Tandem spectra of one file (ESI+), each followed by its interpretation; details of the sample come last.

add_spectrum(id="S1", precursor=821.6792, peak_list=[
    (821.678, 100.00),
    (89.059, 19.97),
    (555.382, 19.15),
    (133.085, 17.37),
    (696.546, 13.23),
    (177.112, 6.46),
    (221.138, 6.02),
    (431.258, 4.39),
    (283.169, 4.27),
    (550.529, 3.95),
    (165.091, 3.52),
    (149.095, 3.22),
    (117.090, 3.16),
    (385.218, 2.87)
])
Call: Low-mass fragments fit 165.091 C10H13O2+, 149.095 C10H13O+, 117.090 C6H13O2+, 89.059 C4H9O2+. Often a marker: 89.059 (polyethylene glycol unit); isomers are possible. The spectrum may be mixed. Elutes at 12.7 min. CE 35.

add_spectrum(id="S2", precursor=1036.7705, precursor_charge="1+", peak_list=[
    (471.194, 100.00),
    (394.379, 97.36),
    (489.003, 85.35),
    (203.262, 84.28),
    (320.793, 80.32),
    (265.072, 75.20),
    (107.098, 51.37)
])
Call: Ion formula probably C52H110NO18+. This scan alone may not settle the call. Elutes at 12.8 min. CE 35.

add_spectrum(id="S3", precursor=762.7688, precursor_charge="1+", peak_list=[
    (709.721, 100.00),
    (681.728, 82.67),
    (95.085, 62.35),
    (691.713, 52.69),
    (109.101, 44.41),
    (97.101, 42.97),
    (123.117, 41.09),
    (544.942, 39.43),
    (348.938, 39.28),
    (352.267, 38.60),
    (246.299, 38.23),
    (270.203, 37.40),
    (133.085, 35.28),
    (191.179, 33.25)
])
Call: Tentatively the lipid Cer 50:0;O3 (C50H101NO4, [M+H-H2O]+). Elutes at 12.9 min. CE 35.

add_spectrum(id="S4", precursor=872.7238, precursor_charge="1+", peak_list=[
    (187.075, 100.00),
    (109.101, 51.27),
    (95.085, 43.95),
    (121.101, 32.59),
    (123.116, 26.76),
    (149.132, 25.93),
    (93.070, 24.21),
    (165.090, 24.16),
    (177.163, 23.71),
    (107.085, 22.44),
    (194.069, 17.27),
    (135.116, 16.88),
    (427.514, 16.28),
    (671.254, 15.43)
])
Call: Low-mass fragments fit 149.132 C11H17+, 135.116 C10H15+, 123.116 C9H15+, 121.101 C9H13+, 109.101 C8H13+, 107.085 C8H11+, 95.085 C7H11+, 93.070 C7H9+. Elutes at 13.0 min. CE 35.

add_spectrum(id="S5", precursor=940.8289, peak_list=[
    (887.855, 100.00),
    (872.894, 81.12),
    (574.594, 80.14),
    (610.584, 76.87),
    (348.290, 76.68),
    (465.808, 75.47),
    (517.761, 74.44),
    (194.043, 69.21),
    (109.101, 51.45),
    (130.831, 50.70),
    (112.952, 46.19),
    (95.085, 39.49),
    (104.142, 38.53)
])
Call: Ion formula probably C60H110NO6+. Elutes at 12.7 min. CE 35.

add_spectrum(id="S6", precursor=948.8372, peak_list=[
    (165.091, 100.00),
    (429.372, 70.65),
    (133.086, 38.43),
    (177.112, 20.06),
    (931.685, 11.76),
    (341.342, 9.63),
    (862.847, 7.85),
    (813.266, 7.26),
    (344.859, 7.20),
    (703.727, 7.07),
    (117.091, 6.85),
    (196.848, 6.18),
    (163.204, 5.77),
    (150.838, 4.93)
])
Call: Low-mass fragments fit 117.091 C6H13O2+. The spectrum may be mixed. Elutes at 12.8 min. CE 35.

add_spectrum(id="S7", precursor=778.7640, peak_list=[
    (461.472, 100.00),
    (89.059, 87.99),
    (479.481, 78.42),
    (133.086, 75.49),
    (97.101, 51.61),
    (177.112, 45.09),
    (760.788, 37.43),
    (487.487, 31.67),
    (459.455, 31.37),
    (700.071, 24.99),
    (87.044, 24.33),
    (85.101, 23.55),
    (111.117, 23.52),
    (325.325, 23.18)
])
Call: Ion formula probably C50H100NO4+. Another ion of the same compound would help confirm this. The spectrum may be mixed. Elutes at 12.9 min. CE 35.
Peak formulas, by exact mass: 479.481: C32H63O2+; 461.472: C32H61O+; 111.117: C8H15+; 97.101: C7H13+; 87.044: C4H7O2+; 85.101: C6H13+

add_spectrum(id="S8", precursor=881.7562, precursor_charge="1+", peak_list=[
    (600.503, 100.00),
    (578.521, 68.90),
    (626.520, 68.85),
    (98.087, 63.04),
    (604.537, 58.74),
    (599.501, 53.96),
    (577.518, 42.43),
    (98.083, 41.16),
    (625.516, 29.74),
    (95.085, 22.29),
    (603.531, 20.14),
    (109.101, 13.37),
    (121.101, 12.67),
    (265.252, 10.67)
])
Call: Ion formula probably C55H102NaO6+. Class: Glycerolipids. Elutes at 12.9 min. CE 35.
Peak formulas, by exact mass: 625.516: C39H70NaO4+; 577.518: C37H69O4+; 265.252: C18H33O+; 121.101: C9H13+; 109.101: C8H13+; 95.085: C7H11+

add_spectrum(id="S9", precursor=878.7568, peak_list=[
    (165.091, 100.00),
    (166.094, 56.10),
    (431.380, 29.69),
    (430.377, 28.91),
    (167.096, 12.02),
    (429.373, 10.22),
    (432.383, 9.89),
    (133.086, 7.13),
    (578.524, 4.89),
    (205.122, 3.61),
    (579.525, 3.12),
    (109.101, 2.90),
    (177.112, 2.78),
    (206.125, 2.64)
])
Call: Ion formula probably C55H101NNaO5+. Another ion of the same compound would help confirm this. The spectrum may be mixed. Elutes at 12.7 min. CE 35.
Peak formulas, by exact mass: 578.524: C38H69NNaO+; 429.373: C29H49O2+; 165.091: C10H13O2+

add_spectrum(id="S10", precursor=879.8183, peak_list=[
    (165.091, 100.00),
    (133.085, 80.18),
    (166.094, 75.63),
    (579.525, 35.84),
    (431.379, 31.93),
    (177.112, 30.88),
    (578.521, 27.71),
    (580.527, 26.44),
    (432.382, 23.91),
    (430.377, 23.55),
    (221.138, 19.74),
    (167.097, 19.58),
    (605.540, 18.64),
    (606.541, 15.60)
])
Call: No annotation. The spectrum may be mixed. Elutes at 12.8 min. CE 35.

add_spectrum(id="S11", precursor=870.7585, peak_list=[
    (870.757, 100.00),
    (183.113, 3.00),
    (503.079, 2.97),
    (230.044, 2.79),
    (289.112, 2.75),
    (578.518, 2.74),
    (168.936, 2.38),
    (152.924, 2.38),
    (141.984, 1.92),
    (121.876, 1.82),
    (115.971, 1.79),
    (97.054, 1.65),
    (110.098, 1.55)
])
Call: Ion formula probably C56H101O6+. What was isolated is the M+1 isotope of that ion. Elutes at 13.0 min. CE 35.

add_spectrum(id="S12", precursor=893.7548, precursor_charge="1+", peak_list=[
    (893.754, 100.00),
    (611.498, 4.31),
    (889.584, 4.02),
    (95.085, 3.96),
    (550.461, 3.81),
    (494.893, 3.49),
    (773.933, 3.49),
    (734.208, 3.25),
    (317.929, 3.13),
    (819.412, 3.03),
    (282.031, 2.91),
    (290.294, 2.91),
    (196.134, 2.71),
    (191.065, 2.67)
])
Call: Composition C58H101O6+; not identified further. This scan alone may not settle the call. Elutes at 12.7 min. CE 35.

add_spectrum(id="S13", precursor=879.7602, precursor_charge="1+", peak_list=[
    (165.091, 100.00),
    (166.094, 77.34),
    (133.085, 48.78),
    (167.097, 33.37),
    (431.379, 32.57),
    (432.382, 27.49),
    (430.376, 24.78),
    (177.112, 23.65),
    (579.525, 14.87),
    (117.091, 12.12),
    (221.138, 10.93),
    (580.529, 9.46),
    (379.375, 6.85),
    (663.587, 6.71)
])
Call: Low-mass fragments fit 117.091 C6H13O2+. The spectrum may be mixed. Elutes at 12.8 min. CE 35.

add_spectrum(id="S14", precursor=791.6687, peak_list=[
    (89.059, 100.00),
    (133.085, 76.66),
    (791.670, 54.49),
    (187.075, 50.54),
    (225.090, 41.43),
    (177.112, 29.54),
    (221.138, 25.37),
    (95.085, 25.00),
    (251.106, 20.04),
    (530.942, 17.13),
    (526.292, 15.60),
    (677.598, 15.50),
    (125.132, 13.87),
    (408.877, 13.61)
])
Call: Low-mass fragments fit 125.132 C9H17+, 95.085 C7H11+, 89.059 C4H9O2+. Often a marker: 89.059 (polyethylene glycol unit); isomers are possible. The spectrum may be mixed. Elutes at 13.0 min. CE 35.

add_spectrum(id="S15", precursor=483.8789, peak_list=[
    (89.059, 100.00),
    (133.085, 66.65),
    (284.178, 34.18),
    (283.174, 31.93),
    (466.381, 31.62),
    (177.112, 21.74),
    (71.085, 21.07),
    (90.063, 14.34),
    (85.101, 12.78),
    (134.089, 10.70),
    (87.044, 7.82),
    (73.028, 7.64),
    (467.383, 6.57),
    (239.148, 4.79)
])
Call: Low-mass fragments fit 89.059 C4H9O2+, 87.044 C4H7O2+, 85.101 C6H13+, 73.028 C3H5O2+, 71.085 C5H11+. Often a marker: 89.059 (polyethylene glycol unit); isomers are possible. The spectrum may be mixed. Elutes at 12.9 min. CE 35.

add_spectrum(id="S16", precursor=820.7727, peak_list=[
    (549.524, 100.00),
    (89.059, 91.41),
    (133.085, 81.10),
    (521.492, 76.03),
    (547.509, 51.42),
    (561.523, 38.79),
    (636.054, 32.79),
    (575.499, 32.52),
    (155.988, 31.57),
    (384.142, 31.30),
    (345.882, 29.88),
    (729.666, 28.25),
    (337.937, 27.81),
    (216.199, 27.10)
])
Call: Ion formula probably C52H102NO5+. The spectrum may be mixed. Elutes at 12.8 min. CE 35.
Peak formulas, by exact mass: 561.523: C37H69O3+; 549.524: C36H69O3+; 547.509: C36H67O3+; 521.492: C34H65O3+

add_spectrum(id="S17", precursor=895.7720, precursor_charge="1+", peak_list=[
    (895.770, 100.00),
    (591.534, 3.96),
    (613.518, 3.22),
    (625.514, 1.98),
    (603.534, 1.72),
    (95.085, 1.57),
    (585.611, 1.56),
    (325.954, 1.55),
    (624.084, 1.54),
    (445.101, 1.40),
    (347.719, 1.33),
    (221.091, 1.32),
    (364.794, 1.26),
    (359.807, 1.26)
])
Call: Composition C56H104NaO6+; not identified further. Another ion of the same compound would help confirm this. Elutes at 13.0 min. CE 35.

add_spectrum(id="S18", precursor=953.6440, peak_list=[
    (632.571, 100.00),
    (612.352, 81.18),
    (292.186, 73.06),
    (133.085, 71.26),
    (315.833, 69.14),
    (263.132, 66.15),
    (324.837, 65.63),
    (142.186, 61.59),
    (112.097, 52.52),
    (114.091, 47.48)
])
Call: Ion formula probably C53H94O12P+. This scan alone may not settle the call. Elutes at 12.8 min. CE 35.

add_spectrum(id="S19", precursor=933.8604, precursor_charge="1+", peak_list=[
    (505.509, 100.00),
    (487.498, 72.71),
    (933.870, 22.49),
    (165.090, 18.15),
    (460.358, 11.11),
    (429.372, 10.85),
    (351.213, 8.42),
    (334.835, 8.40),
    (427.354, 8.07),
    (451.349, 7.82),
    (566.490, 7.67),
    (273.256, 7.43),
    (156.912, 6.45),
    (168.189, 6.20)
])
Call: Ion formula probably C58H113N2O6+. Another ion of the same compound would help confirm this. Elutes at 12.9 min. CE 35.
Peak formulas, by exact mass: 505.509: C33H65N2O+; 487.498: C33H63N2+; 429.372: C29H49O2+; 427.354: C29H47O2+; 273.256: C20H33+; 165.090: C10H13O2+

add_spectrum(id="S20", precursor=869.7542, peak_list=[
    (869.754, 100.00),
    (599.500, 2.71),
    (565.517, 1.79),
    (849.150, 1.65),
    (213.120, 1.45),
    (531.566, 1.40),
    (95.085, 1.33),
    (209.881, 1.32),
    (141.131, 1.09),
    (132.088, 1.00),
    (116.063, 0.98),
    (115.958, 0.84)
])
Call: Ion formula probably C56H101O6+. This scan alone may not settle the call. Elutes at 13.0 min. CE 35.

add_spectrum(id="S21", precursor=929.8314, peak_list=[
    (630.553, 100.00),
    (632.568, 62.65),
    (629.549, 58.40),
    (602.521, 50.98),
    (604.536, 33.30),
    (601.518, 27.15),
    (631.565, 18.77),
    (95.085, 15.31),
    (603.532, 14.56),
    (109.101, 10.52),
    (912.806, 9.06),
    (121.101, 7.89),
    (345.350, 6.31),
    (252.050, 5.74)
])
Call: Composition C59H110NO6+; not identified further. What was isolated is the M+1 isotope of that ion. Elutes at 12.9 min. CE 35.

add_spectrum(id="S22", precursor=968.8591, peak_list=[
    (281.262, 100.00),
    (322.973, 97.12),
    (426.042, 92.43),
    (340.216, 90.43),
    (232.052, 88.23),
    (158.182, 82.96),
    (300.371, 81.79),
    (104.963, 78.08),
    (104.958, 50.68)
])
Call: Ion formula probably C62H114NO6+. This scan alone may not settle the call. Some main peaks are unassigned, so the spectrum may be mixed. Elutes at 12.8 min. CE 35.

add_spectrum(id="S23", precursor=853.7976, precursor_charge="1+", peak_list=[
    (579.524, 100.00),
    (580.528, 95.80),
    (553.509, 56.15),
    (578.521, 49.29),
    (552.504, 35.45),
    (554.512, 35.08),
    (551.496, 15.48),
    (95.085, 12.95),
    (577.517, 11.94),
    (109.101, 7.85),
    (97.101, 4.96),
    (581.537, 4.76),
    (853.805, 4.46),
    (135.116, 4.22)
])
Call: Composition C52H105N2O6+; not identified further. Another ion of the same compound would help confirm this. Elutes at 12.9 min. CE 35.

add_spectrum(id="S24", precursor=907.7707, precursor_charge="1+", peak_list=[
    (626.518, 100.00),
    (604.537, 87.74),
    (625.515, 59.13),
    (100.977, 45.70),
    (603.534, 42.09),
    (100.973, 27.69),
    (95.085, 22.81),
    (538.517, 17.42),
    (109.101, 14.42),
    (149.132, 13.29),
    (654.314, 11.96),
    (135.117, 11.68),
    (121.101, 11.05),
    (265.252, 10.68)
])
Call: Ion formula probably C57H104NaO6+. Class: Glycerolipids. Elutes at 12.9 min. CE 35.
Peak formulas, by exact mass: 603.534: C39H71O4+; 265.252: C18H33O+; 149.132: C11H17+; 135.117: C10H15+; 121.101: C9H13+; 109.101: C8H13+; 95.085: C7H11+

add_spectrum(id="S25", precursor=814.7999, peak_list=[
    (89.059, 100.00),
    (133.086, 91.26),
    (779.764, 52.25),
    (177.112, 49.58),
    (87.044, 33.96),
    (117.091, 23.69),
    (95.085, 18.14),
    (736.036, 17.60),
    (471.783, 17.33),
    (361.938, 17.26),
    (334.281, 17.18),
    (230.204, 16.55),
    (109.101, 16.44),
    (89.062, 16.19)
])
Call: Losses from the precursor: H2O + NH3 to 779.764. Low-mass fragments fit 117.091 C6H13O2+, 109.101 C8H13+, 95.085 C7H11+, 89.059 C4H9O2+, 87.044 C4H7O2+. Often a marker: 89.059 (polyethylene glycol unit); isomers are possible. The spectrum may be mixed. Elutes at 12.9 min. CE 35.

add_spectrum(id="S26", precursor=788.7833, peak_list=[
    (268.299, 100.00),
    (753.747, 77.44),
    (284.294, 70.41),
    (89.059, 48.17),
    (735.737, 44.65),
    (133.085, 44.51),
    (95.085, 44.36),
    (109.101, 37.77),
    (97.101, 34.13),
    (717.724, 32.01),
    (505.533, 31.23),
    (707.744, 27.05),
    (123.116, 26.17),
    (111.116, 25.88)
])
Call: Ion formula probably C52H102NO3+. The spectrum may be mixed. Elutes at 12.9 min. CE 35.
Peak formulas, by exact mass: 753.747: C52H97O2+ (loss of H2O + NH3); 735.737: C52H95O+ (loss of 2 H2O + NH3); 717.724: C52H93+ (loss of H9NO3); 707.744: C51H95+ (loss of CH7NO3); 505.533: C35H69O+; 284.294: C18H38NO+; 268.299: C18H38N+; 123.116: C9H15+; 111.116: C8H15+; 109.101: C8H13+; 97.101: C7H13+; 95.085: C7H11+

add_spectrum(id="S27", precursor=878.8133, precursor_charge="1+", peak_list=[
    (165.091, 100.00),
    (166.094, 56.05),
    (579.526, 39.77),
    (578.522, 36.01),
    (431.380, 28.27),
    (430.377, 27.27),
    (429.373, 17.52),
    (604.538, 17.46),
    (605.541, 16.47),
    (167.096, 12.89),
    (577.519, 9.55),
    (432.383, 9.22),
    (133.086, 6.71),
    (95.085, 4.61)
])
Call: Ion formula probably C55H108NO6+. This scan alone may not settle the call. Elutes at 12.8 min. CE 35.

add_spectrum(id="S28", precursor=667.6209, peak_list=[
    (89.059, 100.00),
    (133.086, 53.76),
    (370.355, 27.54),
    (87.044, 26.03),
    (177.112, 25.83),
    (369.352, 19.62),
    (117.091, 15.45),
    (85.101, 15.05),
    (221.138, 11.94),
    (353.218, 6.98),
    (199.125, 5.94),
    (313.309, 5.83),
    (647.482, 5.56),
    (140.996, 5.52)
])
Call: Probably CE 18:2, C45H76O2, as [M+NH4]+. What was isolated is the M+1 isotope of that ion. The spectrum may be mixed. Elutes at 13.0 min. CE 35.

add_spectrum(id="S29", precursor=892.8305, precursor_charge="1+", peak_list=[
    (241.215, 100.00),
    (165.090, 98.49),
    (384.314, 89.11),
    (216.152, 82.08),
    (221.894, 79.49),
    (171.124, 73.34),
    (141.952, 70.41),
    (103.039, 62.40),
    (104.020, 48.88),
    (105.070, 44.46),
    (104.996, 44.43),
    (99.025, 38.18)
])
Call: Ion formula probably C56H110NO6+. Elutes at 12.9 min. CE 35.
Peak formulas, by exact mass: 241.215: C15H29O2+; 165.090: C10H13O2+; 105.070: C8H9+; 103.039: C4H7O3+

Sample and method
Organism or sample type: Homo sapiens
Instrument: Obitrap ID-X Tribrid
Method: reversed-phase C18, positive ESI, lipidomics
Decomposition stage: Skeletonised
Time: 219 days post-mortem
Material: tibial bone
Clinical group: deceased body donor
Data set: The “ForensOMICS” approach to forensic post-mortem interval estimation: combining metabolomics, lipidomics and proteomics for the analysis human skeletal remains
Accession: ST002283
